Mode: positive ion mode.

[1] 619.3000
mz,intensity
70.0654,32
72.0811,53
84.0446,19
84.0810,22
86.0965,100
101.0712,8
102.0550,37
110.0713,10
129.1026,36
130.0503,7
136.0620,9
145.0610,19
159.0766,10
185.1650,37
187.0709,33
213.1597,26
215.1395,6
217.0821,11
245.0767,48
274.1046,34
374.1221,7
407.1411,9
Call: Low-mass fragments fit 159.0766 C6H11N2O3+, 145.0610 C5H9N2O3+, 136.0620 C5H6N5+, 130.0503 C5H8NO3+, 110.0713 C5H8N3+, 102.0550 C4H8NO2+, 101.0712 C4H9N2O+, 86.0965 C5H12N+, 84.0810 C5H10N+, 84.0446 C4H6NO+, 72.0811 C4H10N+, 70.0654 C4H8N+. Commonly read as 86.0965 (leucine or isoleucine immonium), 84.0810 (lysine or pipecolate immonium), 84.0446 (glutamate or glutamine fragment), though other structures fit. RT = 0.6 min

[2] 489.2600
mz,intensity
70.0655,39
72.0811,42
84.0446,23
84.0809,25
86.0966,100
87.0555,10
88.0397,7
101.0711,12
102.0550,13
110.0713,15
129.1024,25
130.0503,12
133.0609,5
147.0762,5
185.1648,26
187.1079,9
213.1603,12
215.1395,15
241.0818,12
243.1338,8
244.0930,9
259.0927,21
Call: Low-mass fragments fit 130.0503 C5H8NO3+, 110.0713 C5H8N3+, 102.0550 C4H8NO2+, 101.0711 C4H9N2O+, 88.0397 C3H6NO2+, 87.0555 C3H7N2O+, 86.0966 C5H12N+, 84.0809 C5H10N+, 84.0446 C4H6NO+, 72.0811 C4H10N+, 70.0655 C4H8N+. Commonly read as 110.0713 (histidine immonium), 86.0966 (leucine or isoleucine immonium), 84.0809 (lysine or pipecolate immonium), though other structures fit. Formula candidates: C26H37N2O7+ (score 0.48, explains 92%). RT = 0.7 min

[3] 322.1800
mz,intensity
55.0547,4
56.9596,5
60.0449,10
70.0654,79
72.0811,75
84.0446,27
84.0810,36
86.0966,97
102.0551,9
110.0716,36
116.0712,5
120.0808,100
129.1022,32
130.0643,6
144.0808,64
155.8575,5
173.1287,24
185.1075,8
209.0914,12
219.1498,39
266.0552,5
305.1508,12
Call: Formula candidates: C21H24NO2+ (score 0.82, explains 62%); C13H28N3O4S+ (score 0.17, explains 87%). If right, neutral C21H23NO2, [M+H]+. Under C21H24NO2+: assigned ions: 144.0808 C10H10N+, 130.0643 C9H8N+, 120.0808 C8H10N+, 116.0712 C5H10NO2+, 102.0551 C4H8NO2+, 86.0966 C5H12N+, 84.0810 C5H10N+, 84.0446 C4H6NO+, 72.0811 C4H10N+, 70.0654 C4H8N+, 60.0449 C2H6NO+, 55.0547 C4H7+. RT = 0.9 min

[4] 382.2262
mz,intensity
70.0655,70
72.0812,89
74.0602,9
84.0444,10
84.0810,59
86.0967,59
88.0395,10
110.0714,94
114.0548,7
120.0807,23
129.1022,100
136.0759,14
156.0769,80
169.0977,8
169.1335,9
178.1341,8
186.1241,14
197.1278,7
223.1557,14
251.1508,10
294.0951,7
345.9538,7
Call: Low-mass fragments fit 169.1335 C9H17N2O+, 169.0977 C8H13N2O2+, 156.0769 C6H10N3O2+, 136.0759 C8H10NO+, 120.0807 C8H10N+, 114.0548 C5H8NO2+, 110.0714 C5H8N3+, 88.0395 C3H6NO2+, 86.0967 C5H12N+, 84.0810 C5H10N+, 84.0444 C4H6NO+, 74.0602 C3H8NO+, 72.0812 C4H10N+, 70.0655 C4H8N+. Commonly read as 120.0807 (phenylalanine immonium), 110.0714 (histidine immonium), 86.0967 (leucine or isoleucine immonium), though other structures fit. RT = 1.8 min

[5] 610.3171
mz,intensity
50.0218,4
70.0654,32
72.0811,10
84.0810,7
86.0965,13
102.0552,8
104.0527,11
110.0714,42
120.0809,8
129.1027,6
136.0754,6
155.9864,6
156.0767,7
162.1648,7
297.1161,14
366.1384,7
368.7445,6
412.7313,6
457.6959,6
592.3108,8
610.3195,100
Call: Low-mass fragments fit 156.0767 C6H10N3O2+, 120.0809 C8H10N+, 110.0714 C5H8N3+, 102.0552 C4H8NO2+, 86.0965 C5H12N+, 84.0810 C5H10N+, 72.0811 C4H10N+, 70.0654 C4H8N+. Commonly read as 120.0809 (phenylalanine immonium), 110.0714 (histidine immonium), 86.0965 (leucine or isoleucine immonium), though other structures fit. RT = 2.0 min

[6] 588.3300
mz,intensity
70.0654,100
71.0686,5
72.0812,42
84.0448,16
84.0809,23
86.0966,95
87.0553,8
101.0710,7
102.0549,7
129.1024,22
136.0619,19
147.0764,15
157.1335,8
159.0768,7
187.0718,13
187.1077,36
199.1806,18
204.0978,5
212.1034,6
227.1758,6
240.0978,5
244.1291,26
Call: Low-mass fragments fit 159.0768 C6H11N2O3+, 157.1335 C8H17N2O+, 147.0764 C5H11N2O3+, 136.0619 C5H6N5+, 102.0549 C4H8NO2+, 101.0710 C4H9N2O+, 87.0553 C3H7N2O+, 86.0966 C5H12N+, 84.0809 C5H10N+, 84.0448 C4H6NO+, 72.0812 C4H10N+, 70.0654 C4H8N+. Commonly read as 136.0619 (protonated adenine), 86.0966 (leucine or isoleucine immonium), 84.0809 (lysine or pipecolate immonium), though other structures fit. RT = 2.0 min

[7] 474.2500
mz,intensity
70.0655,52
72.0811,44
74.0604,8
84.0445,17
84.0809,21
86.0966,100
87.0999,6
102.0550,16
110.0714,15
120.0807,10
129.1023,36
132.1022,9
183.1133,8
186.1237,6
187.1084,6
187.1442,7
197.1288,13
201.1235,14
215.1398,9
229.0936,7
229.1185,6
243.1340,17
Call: Low-mass fragments fit 132.1022 C6H14NO2+, 120.0807 C8H10N+, 110.0714 C5H8N3+, 102.0550 C4H8NO2+, 86.0966 C5H12N+, 84.0809 C5H10N+, 84.0445 C4H6NO+, 74.0604 C3H8NO+, 72.0811 C4H10N+, 70.0655 C4H8N+. Commonly read as 86.0966 (leucine or isoleucine immonium), 84.0809 (lysine or pipecolate immonium), 84.0445 (glutamate or glutamine fragment), though other structures fit. RT = 2.5 min

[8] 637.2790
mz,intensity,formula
70.0655,87,C4H8N+
72.0811,27,C4H10N+
74.0604,10,C3H8NO+
84.0448,15,C4H6NO+
84.0809,35,C5H10N+
86.0966,100,C5H12N+
87.1000,7,
101.0711,10,C4H9N2O+
102.0551,12,C4H8NO2+
104.0528,7,
110.0714,17,C5H8N3+
120.0809,42,C8H10N+
129.1024,54,
136.0761,12,C8H10NO+
185.0924,8,C8H13N2O3+
201.1233,13,C9H17N2O3+
202.0822,9,C7H12N3O4+
226.1188,7,C10H16N3O3+
230.0777,22,C8H12N3O5+
231.0976,8,C9H15N2O5+
295.1283,8,C14H19N2O5+
343.1620,18,C14H23N4O6+
Call: Ion C28H41N6O11+, likely [M+H]+ of C28H40N6O11; structure open. Confidence 0.80. RT = 2.8 min.
Chance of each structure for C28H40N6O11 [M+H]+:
  CCC(C)C(NC(=O)C(CC(=O)O)NC(=O)C(N)CC(N)=O)C(=O)NC(Cc1ccccc1)C(=O)NC(CCC(=O)O)C(=O)O (in silico), p=0.15
  none of these, p=0.85

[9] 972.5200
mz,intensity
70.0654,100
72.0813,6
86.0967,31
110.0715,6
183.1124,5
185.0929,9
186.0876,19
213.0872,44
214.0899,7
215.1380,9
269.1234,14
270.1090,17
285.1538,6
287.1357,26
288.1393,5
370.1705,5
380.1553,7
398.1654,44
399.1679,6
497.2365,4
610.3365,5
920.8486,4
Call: Low-mass fragments fit 110.0715 C5H8N3+, 86.0967 C5H12N+, 72.0813 C4H10N+, 70.0654 C4H8N+. Commonly read as 86.0967 (leucine or isoleucine immonium), 70.0654 (proline immonium), though other structures fit. RT = 2.8 min

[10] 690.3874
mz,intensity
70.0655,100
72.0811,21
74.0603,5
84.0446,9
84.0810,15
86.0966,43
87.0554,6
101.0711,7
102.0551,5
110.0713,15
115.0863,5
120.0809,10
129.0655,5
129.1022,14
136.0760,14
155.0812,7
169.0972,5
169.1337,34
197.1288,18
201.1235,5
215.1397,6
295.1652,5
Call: Low-mass fragments fit 169.1337 C9H17N2O+, 136.0760 C8H10NO+, 120.0809 C8H10N+, 115.0863 C5H11N2O+, 110.0713 C5H8N3+, 102.0551 C4H8NO2+, 101.0711 C4H9N2O+, 87.0554 C3H7N2O+, 86.0966 C5H12N+, 84.0810 C5H10N+, 84.0446 C4H6NO+, 72.0811 C4H10N+, 70.0655 C4H8N+. Commonly read as 86.0966 (leucine or isoleucine immonium), 70.0655 (proline immonium), though other structures fit. RT = 3.1 min

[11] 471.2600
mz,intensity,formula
70.0655,77,C4H8N+
72.0811,29,C4H10N+
84.0445,10,C4H6NO+
84.0810,21,C5H10N+
86.0966,100,C5H12N+
87.0554,6,C3H7N2O+
87.0999,5,
110.0714,12,C5H8N3+
120.0808,14,C8H10N+
129.1022,24,
130.0501,8,C5H8NO3+
147.0764,13,C5H11N2O3+
167.0814,8,C8H11N2O2+
183.1489,5,C10H19N2O+
184.1084,6,C8H14N3O2+
200.1400,10,C9H18N3O2+
201.1239,9,C9H17N2O3+
212.1032,35,C9H14N3O3+
228.1348,6,C10H18N3O3+
260.1604,6,C11H22N3O4+
325.1871,8,C15H25N4O4+
471.2569,9,C23H36N4NaO5+ (precursor)
Call: Best ion formula, uncertain: C23H36N4NaO5+. This ion alone may not settle the call. Confidence 0.71. RT = 3.2 min

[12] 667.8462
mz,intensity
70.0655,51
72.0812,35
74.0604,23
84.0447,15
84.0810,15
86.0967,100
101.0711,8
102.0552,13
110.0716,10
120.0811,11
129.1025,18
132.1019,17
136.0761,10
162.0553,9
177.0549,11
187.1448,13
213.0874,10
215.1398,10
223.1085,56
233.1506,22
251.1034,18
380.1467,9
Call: Low-mass fragments fit 136.0761 C8H10NO+, 132.1019 C6H14NO2+, 120.0811 C8H10N+, 110.0716 C5H8N3+, 102.0552 C4H8NO2+, 101.0711 C4H9N2O+, 86.0967 C5H12N+, 84.0810 C5H10N+, 84.0447 C4H6NO+, 74.0604 C3H8NO+, 72.0812 C4H10N+, 70.0655 C4H8N+. Commonly read as 86.0967 (leucine or isoleucine immonium), 70.0655 (proline immonium), though other structures fit. RT = 3.8 min

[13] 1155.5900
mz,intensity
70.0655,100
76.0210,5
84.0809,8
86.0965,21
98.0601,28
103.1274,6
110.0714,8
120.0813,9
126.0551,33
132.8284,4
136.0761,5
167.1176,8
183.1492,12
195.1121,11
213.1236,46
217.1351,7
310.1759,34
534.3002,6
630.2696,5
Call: Low-mass fragments fit 126.0551 C6H8NO2+, 120.0813 C8H10N+, 110.0714 C5H8N3+, 98.0601 C5H8NO+, 86.0965 C5H12N+, 84.0809 C5H10N+, 70.0655 C4H8N+. Commonly read as 86.0965 (leucine or isoleucine immonium), 70.0655 (proline immonium), though other structures fit. RT = 3.8 min

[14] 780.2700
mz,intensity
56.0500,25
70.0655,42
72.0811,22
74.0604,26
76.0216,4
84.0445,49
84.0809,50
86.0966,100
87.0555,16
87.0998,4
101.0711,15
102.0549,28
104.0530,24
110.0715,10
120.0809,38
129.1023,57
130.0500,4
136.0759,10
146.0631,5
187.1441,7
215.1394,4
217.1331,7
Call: Low-mass fragments fit 136.0759 C8H10NO+, 120.0809 C8H10N+, 110.0715 C5H8N3+, 102.0549 C4H8NO2+, 101.0711 C4H9N2O+, 87.0555 C3H7N2O+, 86.0966 C5H12N+, 84.0809 C5H10N+, 84.0445 C4H6NO+, 74.0604 C3H8NO+, 72.0811 C4H10N+, 70.0655 C4H8N+, 56.0500 C3H6N+. Commonly read as 120.0809 (phenylalanine immonium), 86.0966 (leucine or isoleucine immonium), 84.0809 (lysine or pipecolate immonium), though other structures fit. RT = 4.2 min

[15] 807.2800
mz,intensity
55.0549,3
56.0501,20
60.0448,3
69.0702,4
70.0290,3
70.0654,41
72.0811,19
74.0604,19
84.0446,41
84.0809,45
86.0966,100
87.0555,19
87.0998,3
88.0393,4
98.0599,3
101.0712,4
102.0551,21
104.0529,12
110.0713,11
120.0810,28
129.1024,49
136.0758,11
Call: Low-mass fragments fit 136.0758 C8H10NO+, 120.0810 C8H10N+, 110.0713 C5H8N3+, 102.0551 C4H8NO2+, 87.0555 C3H7N2O+, 86.0966 C5H12N+, 84.0809 C5H10N+, 84.0446 C4H6NO+, 74.0604 C3H8NO+, 72.0811 C4H10N+, 70.0654 C4H8N+, 56.0501 C3H6N+. Commonly read as 120.0810 (phenylalanine immonium), 86.0966 (leucine or isoleucine immonium), 84.0809 (lysine or pipecolate immonium), though other structures fit. RT = 4.2 min

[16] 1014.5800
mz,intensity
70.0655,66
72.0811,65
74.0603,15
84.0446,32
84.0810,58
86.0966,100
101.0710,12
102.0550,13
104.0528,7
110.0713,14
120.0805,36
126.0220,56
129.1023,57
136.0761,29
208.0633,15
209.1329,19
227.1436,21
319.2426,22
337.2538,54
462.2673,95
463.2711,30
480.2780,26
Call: Low-mass fragments fit 136.0761 C8H10NO+, 120.0805 C8H10N+, 110.0713 C5H8N3+, 102.0550 C4H8NO2+, 101.0710 C4H9N2O+, 86.0966 C5H12N+, 84.0810 C5H10N+, 84.0446 C4H6NO+, 74.0603 C3H8NO+, 72.0811 C4H10N+, 70.0655 C4H8N+. Commonly read as 136.0761 (tyrosine immonium), 120.0805 (phenylalanine immonium), 86.0966 (leucine or isoleucine immonium), though other structures fit. RT = 4.5 min

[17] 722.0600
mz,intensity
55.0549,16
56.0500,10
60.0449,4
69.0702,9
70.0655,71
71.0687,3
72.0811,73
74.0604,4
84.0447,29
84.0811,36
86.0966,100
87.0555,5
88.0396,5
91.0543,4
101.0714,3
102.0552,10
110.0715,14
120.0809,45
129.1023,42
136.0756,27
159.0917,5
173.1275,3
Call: Low-mass fragments fit 136.0756 C8H10NO+, 120.0809 C8H10N+, 110.0715 C5H8N3+, 102.0552 C4H8NO2+, 87.0555 C3H7N2O+, 86.0966 C5H12N+, 84.0811 C5H10N+, 84.0447 C4H6NO+, 72.0811 C4H10N+, 70.0655 C4H8N+, 69.0702 C5H9+, 56.0500 C3H6N+, 55.0549 C4H7+. Commonly read as 136.0756 (tyrosine immonium), 120.0809 (phenylalanine immonium), 86.0966 (leucine or isoleucine immonium), though other structures fit. RT = 4.7 min

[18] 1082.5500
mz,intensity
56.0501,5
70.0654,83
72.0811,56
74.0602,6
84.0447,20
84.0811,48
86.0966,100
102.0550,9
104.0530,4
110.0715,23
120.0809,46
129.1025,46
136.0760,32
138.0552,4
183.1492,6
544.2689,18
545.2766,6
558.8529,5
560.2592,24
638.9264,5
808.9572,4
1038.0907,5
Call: Low-mass fragments fit 136.0760 C8H10NO+, 120.0809 C8H10N+, 110.0715 C5H8N3+, 102.0550 C4H8NO2+, 86.0966 C5H12N+, 84.0811 C5H10N+, 84.0447 C4H6NO+, 74.0602 C3H8NO+, 72.0811 C4H10N+, 70.0654 C4H8N+. Commonly read as 136.0760 (tyrosine immonium), 120.0809 (phenylalanine immonium), 110.0715 (histidine immonium), though other structures fit. RT = 4.7 min

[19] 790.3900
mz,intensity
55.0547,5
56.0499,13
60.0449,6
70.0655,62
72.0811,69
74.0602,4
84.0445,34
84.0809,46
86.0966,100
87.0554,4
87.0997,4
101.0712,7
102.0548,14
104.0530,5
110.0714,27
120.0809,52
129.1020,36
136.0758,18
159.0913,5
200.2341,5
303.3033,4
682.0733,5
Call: Low-mass fragments fit 136.0758 C8H10NO+, 120.0809 C8H10N+, 110.0714 C5H8N3+, 102.0548 C4H8NO2+, 101.0712 C4H9N2O+, 86.0966 C5H12N+, 84.0809 C5H10N+, 84.0445 C4H6NO+, 72.0811 C4H10N+, 70.0655 C4H8N+, 60.0449 C2H6NO+, 56.0499 C3H6N+. Commonly read as 136.0758 (tyrosine immonium), 120.0809 (phenylalanine immonium), 110.0714 (histidine immonium), though other structures fit. RT = 5.3 min

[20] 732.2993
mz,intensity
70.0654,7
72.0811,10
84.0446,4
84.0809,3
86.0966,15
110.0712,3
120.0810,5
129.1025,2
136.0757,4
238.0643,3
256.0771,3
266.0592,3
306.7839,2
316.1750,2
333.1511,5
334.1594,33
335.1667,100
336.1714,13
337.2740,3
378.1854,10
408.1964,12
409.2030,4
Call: Neutral losses: C12H20O10 to 408.1964. Low-mass fragments fit 86.0966 C5H12N+, 72.0811 C4H10N+, 70.0654 C4H8N+. Commonly read as 86.0966 (leucine or isoleucine immonium), though other structures fit. RT = 5.8 min

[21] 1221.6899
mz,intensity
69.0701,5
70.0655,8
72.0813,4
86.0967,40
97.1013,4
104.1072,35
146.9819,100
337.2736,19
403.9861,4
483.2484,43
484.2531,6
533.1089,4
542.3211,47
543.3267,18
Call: Low-mass fragments fit 104.1072 C5H14NO+, 86.0967 C5H12N+, 70.0655 C4H8N+. Commonly read as 104.1072 (choline), 86.0967 (leucine or isoleucine immonium), though other structures fit. RT = 5.9 min

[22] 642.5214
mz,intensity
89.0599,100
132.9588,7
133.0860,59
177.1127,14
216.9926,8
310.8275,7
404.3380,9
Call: Low-mass fragments fit 133.0860 C6H13O3+, 89.0599 C4H9O2+. Commonly read as 133.0860 (polyethylene glycol unit), 89.0599 (polyethylene glycol unit), though other structures fit. RT = 7.3 min

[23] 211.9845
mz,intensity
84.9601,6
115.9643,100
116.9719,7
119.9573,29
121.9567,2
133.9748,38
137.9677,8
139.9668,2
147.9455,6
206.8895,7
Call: Reads as inorganic or metal-containing ion. Confidence 0.65. RT = 11.9 min

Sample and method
Organism or sample type: Mus musculus
Mass spectrometer: Q Exactive
Study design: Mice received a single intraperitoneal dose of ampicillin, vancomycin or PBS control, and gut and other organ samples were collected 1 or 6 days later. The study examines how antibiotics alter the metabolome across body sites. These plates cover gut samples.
Material: jejunum
Method: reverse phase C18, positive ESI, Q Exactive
Extract: methanol-water (1:1)
Project: ABX 3D Mouse Plates 1-16
